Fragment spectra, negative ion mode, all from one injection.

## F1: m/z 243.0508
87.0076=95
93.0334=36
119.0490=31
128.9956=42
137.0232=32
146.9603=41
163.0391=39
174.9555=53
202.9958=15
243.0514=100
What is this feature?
Formula: undetermined. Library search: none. The spectrum may be mixed. Eluted at 5.3 min. Collision energy 40.

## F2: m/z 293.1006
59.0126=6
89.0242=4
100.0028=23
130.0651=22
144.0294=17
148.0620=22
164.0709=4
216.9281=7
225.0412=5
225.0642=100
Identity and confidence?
Best ion formula, uncertain: C11H13N6O4-. The spectrum may be mixed. Eluted at 5.3 min. Collision energy 40.

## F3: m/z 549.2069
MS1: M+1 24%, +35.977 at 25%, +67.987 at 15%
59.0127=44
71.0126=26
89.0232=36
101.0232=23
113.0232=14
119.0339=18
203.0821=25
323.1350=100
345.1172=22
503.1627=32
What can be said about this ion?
Precursor loses C2H6O to 503.1627. Formula: undetermined. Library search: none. Eluted at 5.3 min. Collision energy 40.

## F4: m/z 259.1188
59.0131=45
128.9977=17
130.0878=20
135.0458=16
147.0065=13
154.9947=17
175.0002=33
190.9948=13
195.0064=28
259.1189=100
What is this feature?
Formula: undetermined. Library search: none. The spectrum may be mixed. Eluted at 5.3 min. Collision energy 40.

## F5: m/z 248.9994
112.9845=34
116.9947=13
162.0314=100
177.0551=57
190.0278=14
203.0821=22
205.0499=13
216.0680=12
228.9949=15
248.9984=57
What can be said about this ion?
Formula: undetermined. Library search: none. The spectrum may be mixed. Eluted at 5.3 min. Collision energy 40.

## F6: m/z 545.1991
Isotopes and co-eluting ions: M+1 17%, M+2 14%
59.0131=20 (C2H3O2-)
71.0130=17 (C3H3O2-)
89.0240=20 (C3H5O3-)
116.0506=21 (C8H6N-)
179.0575=16 (C9H9NO3-•)
203.0813=34 (C11H11N2O2-)
300.9984=39
335.0599=11 (C12H15O11-)
341.1089=100 (C15H19NO8-•)
425.0900=42
Which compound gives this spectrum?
Best ion formula, uncertain: C23H33N2O13-. Another ion of the same compound would help confirm this. Estimated probability 0.74. Eluted at 5.3 min. Collision energy 40.

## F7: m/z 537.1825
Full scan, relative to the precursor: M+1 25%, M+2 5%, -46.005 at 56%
59.0126=70 (C2H3O2-)
71.0127=45 (C3H3O2-)
89.0232=33 (C3H5O3-)
125.0233=38 (C6H5O3-)
153.0184=81 (C7H5O4-)
163.0602=42 (C6H11O5-)
168.0420=93 (C8H8O4-•)
183.0657=50 (C9H11O4-)
307.1033=65
491.1780=100
Which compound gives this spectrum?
Ion formula C22H33O15-; adduct and structure open. Likely class: Organooxygen compounds. Estimated probability 1.00. Eluted at 5.3 min. Collision energy 40.

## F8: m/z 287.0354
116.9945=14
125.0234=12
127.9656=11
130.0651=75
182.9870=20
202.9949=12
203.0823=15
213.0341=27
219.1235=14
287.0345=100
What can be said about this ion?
Precursor loses C2H2O3 to 213.0341. Formula: undetermined. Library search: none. The spectrum may be mixed. Eluted at 5.3 min. Collision energy 40.

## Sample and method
Source: Triticum aestivum
MS platform: Thermo Q Exactive HF-X Orbitrap
Study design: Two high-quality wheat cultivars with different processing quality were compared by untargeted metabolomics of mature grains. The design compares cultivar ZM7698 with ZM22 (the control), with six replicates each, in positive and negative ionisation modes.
Run details: strain: Zhengmai 7698; extract: 80% methanol; method: negative polarity, C18; material: grain; chromatography: Reversed phase; Thermo Hypersil GOLD C18 (100 x 2.1mm, 1.9um)
Project: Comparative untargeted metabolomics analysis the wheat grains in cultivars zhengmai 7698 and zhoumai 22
